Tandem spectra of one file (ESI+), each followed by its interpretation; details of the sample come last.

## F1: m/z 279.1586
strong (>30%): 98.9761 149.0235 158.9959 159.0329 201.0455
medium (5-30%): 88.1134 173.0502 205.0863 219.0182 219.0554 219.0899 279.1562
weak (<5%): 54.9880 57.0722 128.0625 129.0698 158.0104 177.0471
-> Ion formula probably C16H23O4+. May be an in-source fragment. Much of the strong signal is not assigned to this ion. Retention 201 s.

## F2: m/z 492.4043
strong (>30%): 102.1287 [C6H16N+] 492.4038 [precursor]
medium (5-30%): 307.1079 363.1742 475.2940
weak (<5%): 60.0829 100.1118 101.1089 251.0444 419.2274
-> Ion formula probably C28H55NNaO4+. This ion alone may not settle the call. Retention 201 s.

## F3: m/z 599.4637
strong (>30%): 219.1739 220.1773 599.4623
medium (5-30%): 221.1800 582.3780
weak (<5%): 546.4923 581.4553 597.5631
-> Ion formula probably C36H64NaO5+. This ion alone may not settle the call. Retention 189 s.

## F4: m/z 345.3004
strong (>30%): 327.2886 [C20H39O3+ (H2O lost)]
medium (5-30%): 253.2527 [C17H33O+ (C3H8O3 lost)] 271.2621 [C17H35O2+ (C3H6O2 lost)] 328.0823 345.2999 [precursor]
weak (<5%): 57.0737 71.0874 81.0715 85.1017 95.0864 [C7H11+] 109.1029 328.0025
-> A weak lead: MG 17:0, C20H40O4, [M+H]+. Retention 185 s.

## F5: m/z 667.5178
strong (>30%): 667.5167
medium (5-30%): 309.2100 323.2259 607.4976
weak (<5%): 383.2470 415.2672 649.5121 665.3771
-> Precursor loses C2H4O2 to 607.4976. Ranked ion formulas (unconfirmed): C36H77O6P2+ 0.31. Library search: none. Retention 189 s.

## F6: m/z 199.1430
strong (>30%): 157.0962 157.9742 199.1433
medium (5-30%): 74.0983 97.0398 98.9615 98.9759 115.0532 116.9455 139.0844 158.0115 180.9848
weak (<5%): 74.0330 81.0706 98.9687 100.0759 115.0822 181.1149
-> Precursor loses C3H6 to 157.0962. Low-mass fragments fit 97.0398 C4H5N2O+, 81.0706 C6H9+. No formula scored well. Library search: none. Retention 206 s.

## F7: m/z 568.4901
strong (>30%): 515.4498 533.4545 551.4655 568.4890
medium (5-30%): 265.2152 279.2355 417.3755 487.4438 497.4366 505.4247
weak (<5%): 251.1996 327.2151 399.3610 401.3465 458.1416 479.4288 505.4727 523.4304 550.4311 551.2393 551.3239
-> Precursor loses NH3 to 551.4655, H2O + NH3 to 533.4545. No formula scored well. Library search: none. Retention 184 s.

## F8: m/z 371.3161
strong (>30%): 111.0432 129.0551 [C6H9O3+] 259.1885 371.3185 [precursor]
medium (5-30%): 55.0544 [C4H7+] 57.0741 59.0621 71.0884 88.1143 101.0592 [C5H9O2+] 147.0648 [C6H11O4+] 147.0751 157.1115 241.1801 [C14H25O3+] 353.2700
weak (<5%): 59.0692 83.0508 102.1237 133.1025 224.1443 284.1483
-> Composition C22H43O4+; not identified further. A better scan would help confirm this. Retention 206 s.

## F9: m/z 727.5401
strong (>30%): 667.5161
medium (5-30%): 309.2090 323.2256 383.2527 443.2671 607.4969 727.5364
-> Ranked ion formulas (unconfirmed): C40H76N2O7P+ 0.12. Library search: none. Retention 192 s.

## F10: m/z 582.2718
strong (>30%): 565.2460 [C29H43O7P2+ (NH3 lost)]
medium (5-30%): 223.0490 [C4H17O6P2+] 279.1143 [C15H20O3P+] 453.1225 [C21H27O7P2+] 509.1854 [C25H35O7P2+ (C4H11N lost)] 582.2784 [precursor]
weak (<5%): 215.1417 397.0527
-> Ion formula probably C29H46NO7P2+. Retention 208 s.

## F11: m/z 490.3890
strong (>30%): 100.1126 [C6H14N+] 490.3920 [precursor]
medium (5-30%): 83.0848 [C6H11+] 159.0831 175.0604 233.1019 313.2711 455.3376 473.1640
weak (<5%): 88.1146 117.0367 133.0117 149.0248 307.1183 355.0821 391.2800 434.1523
-> Ion formula probably C30H52NO4+. Retention 204 s.

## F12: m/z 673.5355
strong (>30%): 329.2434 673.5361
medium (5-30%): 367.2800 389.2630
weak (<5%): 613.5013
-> Ranked ion formulas (unconfirmed): C37H73N2O8+ 0.24. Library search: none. Retention 190 s.

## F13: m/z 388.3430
strong (>30%): 129.0547 [C6H9O3+] 371.3151 [C22H43O4+ (NH3 lost)]
medium (5-30%): 101.0614 111.0435 [C6H7O2+] 147.0652 [C6H11O4+] 241.1802 259.1898 [C14H27O4+] 388.3428 [precursor]
weak (<5%): 71.0872 83.0495 [C5H7O+] 113.1342 305.1530 328.0784 371.2255
-> Likely Di(2-ethylhexyl) adipate, CCCCC(CC)COC(=O)CCCCC(=O)OCC(CC)CCCC (C22H42O4, [M+NH4]+). Likely class: Fatty Acyls. Retention 203 s.
Structure candidates for C22H42O4 [M+NH4]+, most likely first: Di(2-ethylhexyl) adipate, CCCCC(CC)COC(=O)CCCCC(=O)OCC(CC)CCCC, p=0.85; Dioctyl adipate, CCCCCCCCOC(=O)CCCCC(=O)OCCCCCCCC, p=0.07; none of these, p=0.08

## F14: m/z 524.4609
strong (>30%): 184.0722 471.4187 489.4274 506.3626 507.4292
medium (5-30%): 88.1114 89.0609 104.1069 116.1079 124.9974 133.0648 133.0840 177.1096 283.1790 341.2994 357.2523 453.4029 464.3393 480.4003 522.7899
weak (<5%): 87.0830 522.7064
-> Low-mass fragments fit 116.1079 C6H14NO+, 104.1069 C5H14NO+, 88.1114 C5H14N+. No formula scored well. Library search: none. Retention 209 s.

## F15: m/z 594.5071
strong (>30%): 559.4698 [C36H63O4+ (H2O + NH3 lost)] 577.4818 [C36H65O5+ (NH3 lost)]
medium (5-30%): 405.3747 [C27H49O2+] 477.3924 [C30H53O4+] 523.4504 [C36H59O2+ (H9NO3 lost)] 541.4567 594.5051 [precursor]
weak (<5%): 279.2337 [C18H31O2+] 293.2477 319.2640 364.1780 391.3596 419.3902 [C28H51O2+] 420.2400 435.3373 447.3482 449.3639
-> C36H68NO5+; most likely C36H64O5 as [M+NH4]+. No structure assigned. Retention 189 s.

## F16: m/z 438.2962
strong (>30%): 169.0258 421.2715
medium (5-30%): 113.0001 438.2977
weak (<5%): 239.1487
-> Precursor loses NH3 to 421.2715. Ranked ion formulas (unconfirmed): C21H45NO6P+ 0.52. Assuming C21H45NO6P+: main product ions: 421.2715 C21H42O6P+, 169.0258 C4H10O5P+, 113.0001 CH6O4P+. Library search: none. Retention 197 s.

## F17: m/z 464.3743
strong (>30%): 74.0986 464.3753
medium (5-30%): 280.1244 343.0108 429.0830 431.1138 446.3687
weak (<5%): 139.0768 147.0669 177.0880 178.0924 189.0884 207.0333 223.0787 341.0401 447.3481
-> Ion formula probably C28H50NO4+. A better scan would help confirm this. Retention 204 s.

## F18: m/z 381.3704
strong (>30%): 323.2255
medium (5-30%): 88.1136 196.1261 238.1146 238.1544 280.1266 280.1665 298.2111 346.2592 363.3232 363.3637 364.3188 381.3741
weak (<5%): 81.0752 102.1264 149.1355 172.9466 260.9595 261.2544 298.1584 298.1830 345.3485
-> Ion formula probably C25H49O2+. A better scan would help confirm this. Retention 193 s.

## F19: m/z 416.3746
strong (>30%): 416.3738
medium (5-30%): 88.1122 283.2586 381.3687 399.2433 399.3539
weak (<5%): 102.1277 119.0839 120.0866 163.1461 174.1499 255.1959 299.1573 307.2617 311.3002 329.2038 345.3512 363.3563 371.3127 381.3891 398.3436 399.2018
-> Ion formula probably C24H50NO4+. A better scan would help confirm this. Retention 207 s.

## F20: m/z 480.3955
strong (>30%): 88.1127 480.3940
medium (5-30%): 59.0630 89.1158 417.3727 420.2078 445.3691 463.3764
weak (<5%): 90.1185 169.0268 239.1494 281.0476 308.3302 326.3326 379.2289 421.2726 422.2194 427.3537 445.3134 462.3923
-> Ion formula probably C29H52NO4+. The selected precursor is its M+2 isotope peak. Retention 199 s.

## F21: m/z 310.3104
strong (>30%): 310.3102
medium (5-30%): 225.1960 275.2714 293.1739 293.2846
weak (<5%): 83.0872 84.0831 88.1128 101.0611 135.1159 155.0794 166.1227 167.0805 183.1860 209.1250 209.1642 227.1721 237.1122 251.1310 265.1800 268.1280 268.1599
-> Ion formula probably C20H40NO+. Retention 215 s.

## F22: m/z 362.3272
strong (>30%): 327.2898 [C20H39O3+ (H2O + NH3 lost)] 345.3009 [C20H41O4+ (NH3 lost)]
medium (5-30%): 253.2527 [C17H33O+] 271.2633 [C17H35O2+ (C3H9NO2 lost)] 362.3275 [precursor]
weak (<5%): 57.0735 71.0869 81.0705 85.1025 95.0867 109.1007 123.1158
-> Probably MG 17:0, C20H40O4, as [M+NH4]+. Retention 186 s.

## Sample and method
Organism or sample type: Homo sapiens
Study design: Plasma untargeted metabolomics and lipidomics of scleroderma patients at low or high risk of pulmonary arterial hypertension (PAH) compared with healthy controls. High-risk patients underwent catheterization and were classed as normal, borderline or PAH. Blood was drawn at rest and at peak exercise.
Sample: clinical group: healthy control; material: plasma; method: reversed-phase LC-MS, positive mode, QTOF; treatment: rest
Project: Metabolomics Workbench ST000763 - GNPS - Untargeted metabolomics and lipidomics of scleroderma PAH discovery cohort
